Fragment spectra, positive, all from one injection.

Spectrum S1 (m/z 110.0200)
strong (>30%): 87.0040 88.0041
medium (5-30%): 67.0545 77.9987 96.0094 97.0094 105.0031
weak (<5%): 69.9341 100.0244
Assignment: Probably not a sample metabolite as such: magnesium adduct ion, MgC2H4N3O+. RT 290 s.

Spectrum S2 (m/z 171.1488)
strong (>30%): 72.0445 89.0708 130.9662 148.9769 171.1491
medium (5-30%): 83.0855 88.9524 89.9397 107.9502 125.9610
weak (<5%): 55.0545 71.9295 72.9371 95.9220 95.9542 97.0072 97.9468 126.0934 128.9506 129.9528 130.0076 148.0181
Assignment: Ion formula probably C9H19N2O+. RT 290 s.

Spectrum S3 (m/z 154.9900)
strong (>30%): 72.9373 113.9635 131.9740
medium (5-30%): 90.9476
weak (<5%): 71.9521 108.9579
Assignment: Reads as inorganic or metal-containing ion. RT 291 s.

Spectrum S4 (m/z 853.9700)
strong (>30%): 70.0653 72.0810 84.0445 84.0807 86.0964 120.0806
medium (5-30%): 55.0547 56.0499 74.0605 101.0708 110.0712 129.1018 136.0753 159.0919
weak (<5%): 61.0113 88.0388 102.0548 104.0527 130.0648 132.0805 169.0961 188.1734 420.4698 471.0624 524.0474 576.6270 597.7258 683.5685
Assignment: By mass alone: 159.0919 C10H11N2+, 136.0753 C8H10NO+, 129.1018 C6H13N2O+, 120.0806 C8H10N+, 110.0712 C5H8N3+, 101.0708 C4H9N2O+, 86.0964 C5H12N+, 84.0807 C5H10N+, 84.0445 C4H6NO+, 74.0605 C3H8NO+, 72.0810 C4H10N+, 70.0653 C4H8N+, 56.0499 C3H6N+, 55.0547 C4H7+. RT 296 s.

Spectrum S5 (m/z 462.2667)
strong (>30%): 126.0218 [C2H8NO3S+] 209.1321 [C16H17+] 227.1432 [C16H19O+] 319.2417 [C24H31+] 337.2521 [C24H33O+] 462.2666 [C26H40NO4S+ (precursor)]
medium (5-30%): 81.0699 [C6H9+] 95.0854 [C7H11+] 107.0852 [C8H11+] 109.1009 [C8H13+] 119.0852 [C9H11+] 133.1009 [C10H13+] 145.1011 [C11H13+] 147.1167 [C11H15+] 157.1010 [C12H13+] 159.1169 [C12H15+] 161.1329 [C12H17+] 173.1322 [C13H17+] 183.1168 [C14H15+] 185.1327 [C14H17+] 199.1481 [C15H19+] 208.0636 [C7H14NO4S+] 211.1473 [C16H19+] 213.1636 [C16H21+] 225.1641 [C17H21+] 227.1790 [C17H23+] 241.1950 [C18H25+] 295.2425 [C22H31+]
Assignment: Ion formula probably C26H40NO4S+. RT 256 s.

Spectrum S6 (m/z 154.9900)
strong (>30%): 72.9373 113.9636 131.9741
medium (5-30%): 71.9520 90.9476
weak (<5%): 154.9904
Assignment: Reads as inorganic or metal-containing ion. RT 257 s.

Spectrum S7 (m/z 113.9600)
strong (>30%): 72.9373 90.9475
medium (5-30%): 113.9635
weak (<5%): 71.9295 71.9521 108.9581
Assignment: Reads as inorganic or metal-containing ion. RT 286 s.

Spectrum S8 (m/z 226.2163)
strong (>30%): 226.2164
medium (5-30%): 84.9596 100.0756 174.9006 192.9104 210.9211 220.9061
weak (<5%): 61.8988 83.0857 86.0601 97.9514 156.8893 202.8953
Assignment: Ion formula C14H28NO+; adduct and structure open. This scan alone may not settle the call. RT 265 s.

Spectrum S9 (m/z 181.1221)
strong (>30%): 181.1221 [C11H17O2+ (precursor)]
medium (5-30%): 95.0856 [C7H11+ (loss of C4H6O2)] 107.0853 [C8H11+ (loss of C3H6O2)] 116.9717 121.1013 [C9H13+ (loss of C2H4O2)] 135.1167 [C10H15+ (loss of CH2O2)] 139.0752 [C8H11O2+ (loss of C3H6)] 140.0682 140.9510 145.1010 [C11H13+ (loss of 2 H2O)] 163.1117 [C11H15O+ (loss of H2O)]
weak (<5%): 57.0704 59.0495 67.0545 74.0967 79.0544 81.0700 [C6H9+] 93.0697 [C7H9+ (loss of C4H8O2)] 98.9612 109.1012 [C8H13+ (loss of C3H4O2)] 119.0854 121.0648 123.0805 125.0594 [C7H9O2+ (loss of C4H8)] 137.1320 139.9874 173.8523 176.9806
Assignment: [M+H]+ of C11H16O2, probably Dihydroactinidiolide, CC1(C)CCCC2(C)OC(=O)C=C12. RT 264 s.
Chance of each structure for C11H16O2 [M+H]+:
- Dihydroactinidiolide, CC1(C)CCCC2(C)OC(=O)C=C12 0.87
- none of these 0.13

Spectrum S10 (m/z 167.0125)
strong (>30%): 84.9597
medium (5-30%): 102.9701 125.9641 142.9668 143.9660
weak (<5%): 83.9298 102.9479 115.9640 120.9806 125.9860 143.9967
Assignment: Reads as inorganic or metal-containing ion. RT 268 s.

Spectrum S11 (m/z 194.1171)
strong (>30%): 135.0438 [C8H7O2+ (loss of C3H9N)] 194.1172 [C11H16NO2+ (precursor)]
medium (5-30%): 58.0655 [C3H8N+]
weak (<5%): 71.9522 112.9780 136.0477
Assignment: [M]+ of C11H16NO2; best candidate, uncertain: (4-carboxyphenyl)methyl-trimethylazanium, C[N+](C)(C)Cc1ccc(C(=O)O)cc1. RT 285 s.
Chance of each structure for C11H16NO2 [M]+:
- (4-carboxyphenyl)methyl-trimethylazanium, C[N+](C)(C)Cc1ccc(C(=O)O)cc1 0.57
- (3-carboxyphenyl)methyl-trimethylazanium, C[N+](C)(C)Cc1cccc(C(=O)O)c1 0.06
- none of these 0.37

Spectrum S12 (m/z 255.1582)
strong (>30%): 195.1375 [C12H19O2+ (loss of C2H4O2)]
medium (5-30%): 57.0703 [C4H9+] 84.9597 109.1010 [C8H13+] 137.0961 [C9H13O+] 139.0749 [C8H11O2+] 149.1323 [C11H17+] 151.1479 [C11H19+] 158.9277 167.1428 [C11H19O+ (loss of C3H4O3)] 191.1429 [C13H19O+ (loss of CH2O2 + H2O)] 196.1413 204.9330 232.9274 255.1579 [C14H23O4+ (precursor)]
weak (<5%): 95.0852 125.0958 [C8H13O+] 135.0801 153.0918 176.9380 193.1585 [C13H21O+ (loss of CH2O3)]
Assignment: Likely formula C14H22O4 ([M+H]+, ion C14H23O4+). RT 287 s.

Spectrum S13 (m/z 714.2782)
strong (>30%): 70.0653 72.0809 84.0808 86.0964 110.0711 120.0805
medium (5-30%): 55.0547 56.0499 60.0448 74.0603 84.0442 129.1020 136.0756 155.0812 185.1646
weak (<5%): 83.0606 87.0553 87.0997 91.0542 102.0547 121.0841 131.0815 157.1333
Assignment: By mass alone: 155.0812 C7H11N2O2+, 136.0756 C8H10NO+, 129.1020 C6H13N2O+, 120.0805 C8H10N+, 110.0711 C5H8N3+, 86.0964 C5H12N+, 84.0808 C5H10N+, 84.0442 C4H6NO+, 74.0603 C3H8NO+, 72.0809 C4H10N+, 70.0653 C4H8N+, 60.0448 C2H6NO+, 56.0499 C3H6N+, 55.0547 C4H7+. RT 269 s.

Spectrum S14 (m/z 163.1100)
strong (>30%): 105.0334 [C7H5O+ (loss of C4H10)] 107.0491 [C7H7O+ (loss of C4H8)] 135.0804 [C9H11O+ (loss of C2H4)] 140.0297
medium (5-30%): 72.9374 84.9599 100.0241 113.9641 131.9738 139.9821 140.9725 163.1117 [C11H15O+ (precursor)]
weak (<5%): 80.9451 90.8631 106.0495 108.0525 116.9660 136.0846
Assignment: Likely formula C11H14O ([M+H]+, ion C11H15O+). RT 261 s.

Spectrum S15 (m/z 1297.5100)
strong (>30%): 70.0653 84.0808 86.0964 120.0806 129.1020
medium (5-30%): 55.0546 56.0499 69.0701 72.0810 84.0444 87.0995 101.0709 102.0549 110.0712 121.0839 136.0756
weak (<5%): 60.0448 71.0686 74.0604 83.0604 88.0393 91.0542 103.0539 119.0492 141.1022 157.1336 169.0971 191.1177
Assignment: By mass alone: 136.0756 C8H10NO+, 129.1020 C6H13N2O+, 120.0806 C8H10N+, 110.0712 C5H8N3+, 102.0549 C4H8NO2+, 101.0709 C4H9N2O+, 86.0964 C5H12N+, 84.0808 C5H10N+, 84.0444 C4H6NO+, 72.0810 C4H10N+, 70.0653 C4H8N+, 69.0701 C5H9+, 56.0499 C3H6N+, 55.0546 C4H7+. RT 271 s.

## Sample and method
Organism or sample type: Mus musculus
Acquired on: Q Exactive
Preparation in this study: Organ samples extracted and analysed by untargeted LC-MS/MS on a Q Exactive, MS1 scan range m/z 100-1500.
Sex: female
Material: lung
Project: ABX 3D Mouse Plates 22-28
